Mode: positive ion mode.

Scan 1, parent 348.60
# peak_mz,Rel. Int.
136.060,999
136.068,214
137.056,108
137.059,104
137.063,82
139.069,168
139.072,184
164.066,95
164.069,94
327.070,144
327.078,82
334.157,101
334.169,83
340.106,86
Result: Not annotated. Retention time: 10.8 min.

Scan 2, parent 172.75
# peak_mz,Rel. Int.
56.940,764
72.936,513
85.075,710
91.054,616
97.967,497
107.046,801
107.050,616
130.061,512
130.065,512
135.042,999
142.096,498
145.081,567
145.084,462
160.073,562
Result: No annotation. Retention time: 10.8 min.

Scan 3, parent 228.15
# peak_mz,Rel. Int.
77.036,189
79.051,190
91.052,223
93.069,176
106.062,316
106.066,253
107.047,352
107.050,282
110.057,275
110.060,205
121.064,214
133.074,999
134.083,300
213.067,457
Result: Unassigned. Retention time: 10.8 min.

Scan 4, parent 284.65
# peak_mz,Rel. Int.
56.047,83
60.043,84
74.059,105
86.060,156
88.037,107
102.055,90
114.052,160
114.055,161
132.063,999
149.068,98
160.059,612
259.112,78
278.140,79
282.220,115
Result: No confident match or formula. Retention time: 10.8 min.

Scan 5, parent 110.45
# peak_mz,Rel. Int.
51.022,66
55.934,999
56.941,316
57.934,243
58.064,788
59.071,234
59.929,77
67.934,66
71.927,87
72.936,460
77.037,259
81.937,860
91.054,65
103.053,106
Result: No confident match or formula. Retention time: 10.8 min.

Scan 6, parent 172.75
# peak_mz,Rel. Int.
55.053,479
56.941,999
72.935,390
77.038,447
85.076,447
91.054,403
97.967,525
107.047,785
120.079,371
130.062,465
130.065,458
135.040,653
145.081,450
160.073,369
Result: No annotation. Retention time: 10.8 min.

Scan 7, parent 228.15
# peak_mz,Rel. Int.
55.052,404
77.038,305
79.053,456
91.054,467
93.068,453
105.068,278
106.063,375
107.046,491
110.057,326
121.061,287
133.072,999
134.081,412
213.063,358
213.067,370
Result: Low-mass fragments fit 77.038 C6H5+. Retention time: 10.8 min.

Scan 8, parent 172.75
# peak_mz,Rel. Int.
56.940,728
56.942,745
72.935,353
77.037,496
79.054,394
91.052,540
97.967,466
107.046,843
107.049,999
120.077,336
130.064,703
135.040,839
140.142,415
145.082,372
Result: No annotation. Retention time: 10.8 min.

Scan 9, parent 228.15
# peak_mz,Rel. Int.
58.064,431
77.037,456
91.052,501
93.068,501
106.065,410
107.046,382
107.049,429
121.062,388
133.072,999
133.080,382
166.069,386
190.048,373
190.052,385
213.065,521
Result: No confident match or formula. Retention time: 10.8 min.

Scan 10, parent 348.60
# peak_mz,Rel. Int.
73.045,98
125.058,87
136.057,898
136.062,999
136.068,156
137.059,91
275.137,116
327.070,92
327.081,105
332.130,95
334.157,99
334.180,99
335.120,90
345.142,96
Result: Low-mass fragments fit 136.062 C5H6N5+. Possible markers: 136.062 (protonated adenine). Retention time: 10.8 min.

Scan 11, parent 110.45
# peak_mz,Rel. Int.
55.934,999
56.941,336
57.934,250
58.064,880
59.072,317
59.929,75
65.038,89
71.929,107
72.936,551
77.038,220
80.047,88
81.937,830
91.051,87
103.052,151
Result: No confident match or formula. Retention time: 10.8 min.

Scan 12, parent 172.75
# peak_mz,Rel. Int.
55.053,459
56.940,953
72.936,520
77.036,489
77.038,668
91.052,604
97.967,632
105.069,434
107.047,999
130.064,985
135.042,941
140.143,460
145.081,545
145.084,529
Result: Unassigned. Retention time: 10.8 min.

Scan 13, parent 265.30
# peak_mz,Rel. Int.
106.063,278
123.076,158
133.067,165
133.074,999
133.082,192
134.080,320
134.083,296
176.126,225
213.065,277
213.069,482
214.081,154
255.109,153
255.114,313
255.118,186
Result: Not annotated. Retention time: 10.9 min.

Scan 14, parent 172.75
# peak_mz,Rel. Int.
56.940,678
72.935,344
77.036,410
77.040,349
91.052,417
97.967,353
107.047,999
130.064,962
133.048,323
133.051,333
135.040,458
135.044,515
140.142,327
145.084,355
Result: Unassigned. Retention time: 10.9 min.

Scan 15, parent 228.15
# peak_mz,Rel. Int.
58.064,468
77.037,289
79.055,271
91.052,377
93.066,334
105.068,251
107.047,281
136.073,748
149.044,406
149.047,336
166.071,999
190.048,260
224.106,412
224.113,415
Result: No confident match or formula. Retention time: 10.9 min.

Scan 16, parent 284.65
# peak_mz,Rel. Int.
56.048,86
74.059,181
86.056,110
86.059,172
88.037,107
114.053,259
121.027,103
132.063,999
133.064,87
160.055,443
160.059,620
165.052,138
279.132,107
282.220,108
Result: Not annotated. Retention time: 10.9 min.

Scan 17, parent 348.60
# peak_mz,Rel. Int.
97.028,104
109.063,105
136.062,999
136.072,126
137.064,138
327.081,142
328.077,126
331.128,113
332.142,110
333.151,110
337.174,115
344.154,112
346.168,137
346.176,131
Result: Low-mass fragments fit 136.062 C5H6N5+, 97.028 C5H5O2+. Possible markers: 136.062 (protonated adenine). Retention time: 10.9 min.

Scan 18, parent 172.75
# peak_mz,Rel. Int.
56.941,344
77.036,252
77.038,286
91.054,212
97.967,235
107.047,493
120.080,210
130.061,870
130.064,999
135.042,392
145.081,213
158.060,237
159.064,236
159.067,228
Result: Unassigned. Retention time: 10.9 min.

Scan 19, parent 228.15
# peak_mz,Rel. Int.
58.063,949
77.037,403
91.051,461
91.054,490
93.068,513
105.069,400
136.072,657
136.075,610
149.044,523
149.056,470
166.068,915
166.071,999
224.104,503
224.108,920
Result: Unknown. Retention time: 10.9 min.

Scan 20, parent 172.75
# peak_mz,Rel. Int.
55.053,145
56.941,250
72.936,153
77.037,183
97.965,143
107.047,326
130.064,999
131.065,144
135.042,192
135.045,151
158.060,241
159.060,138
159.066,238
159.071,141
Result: Not annotated. Retention time: 10.9 min.

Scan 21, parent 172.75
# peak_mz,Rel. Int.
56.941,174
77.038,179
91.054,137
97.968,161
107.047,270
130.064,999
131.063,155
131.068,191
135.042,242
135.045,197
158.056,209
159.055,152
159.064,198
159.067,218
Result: Unknown. Retention time: 10.9 min.

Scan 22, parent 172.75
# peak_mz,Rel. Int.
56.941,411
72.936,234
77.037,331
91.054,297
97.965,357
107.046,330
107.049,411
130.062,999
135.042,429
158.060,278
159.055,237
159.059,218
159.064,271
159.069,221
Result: No confident match or formula. Retention time: 10.9 min.

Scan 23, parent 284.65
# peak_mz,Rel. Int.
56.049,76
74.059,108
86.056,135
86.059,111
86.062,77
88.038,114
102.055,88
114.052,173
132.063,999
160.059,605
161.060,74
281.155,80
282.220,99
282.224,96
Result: Low-mass fragments fit 56.049 C3H6N+. Retention time: 10.9 min.

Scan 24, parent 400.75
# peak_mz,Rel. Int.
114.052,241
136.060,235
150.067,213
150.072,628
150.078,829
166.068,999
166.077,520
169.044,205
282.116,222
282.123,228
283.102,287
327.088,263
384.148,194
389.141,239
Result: Low-mass fragments fit 150.078 C6H8N5+. Retention time: 10.9 min.

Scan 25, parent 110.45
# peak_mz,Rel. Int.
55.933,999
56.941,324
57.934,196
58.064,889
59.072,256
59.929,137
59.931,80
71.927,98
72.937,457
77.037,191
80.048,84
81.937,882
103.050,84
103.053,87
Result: Unknown. Retention time: 10.9 min.

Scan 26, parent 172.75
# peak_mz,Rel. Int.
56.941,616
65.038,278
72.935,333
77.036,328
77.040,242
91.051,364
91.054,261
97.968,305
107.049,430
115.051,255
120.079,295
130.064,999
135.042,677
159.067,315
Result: No confident match or formula. Retention time: 10.9 min.

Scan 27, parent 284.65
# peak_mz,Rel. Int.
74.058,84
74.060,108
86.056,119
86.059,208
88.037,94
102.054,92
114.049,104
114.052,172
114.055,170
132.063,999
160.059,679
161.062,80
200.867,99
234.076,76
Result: Low-mass fragments fit 74.060 C3H8NO+. Retention time: 10.9 min.

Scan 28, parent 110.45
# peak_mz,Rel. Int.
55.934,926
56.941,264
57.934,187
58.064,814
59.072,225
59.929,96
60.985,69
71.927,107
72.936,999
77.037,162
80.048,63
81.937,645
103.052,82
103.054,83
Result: Unknown. Retention time: 10.9 min.

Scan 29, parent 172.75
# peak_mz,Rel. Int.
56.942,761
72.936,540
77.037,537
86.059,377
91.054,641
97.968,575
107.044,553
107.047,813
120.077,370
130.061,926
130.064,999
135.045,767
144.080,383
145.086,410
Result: Unassigned. Retention time: 10.9 min.

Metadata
Species named by the depositors: Water
Sample: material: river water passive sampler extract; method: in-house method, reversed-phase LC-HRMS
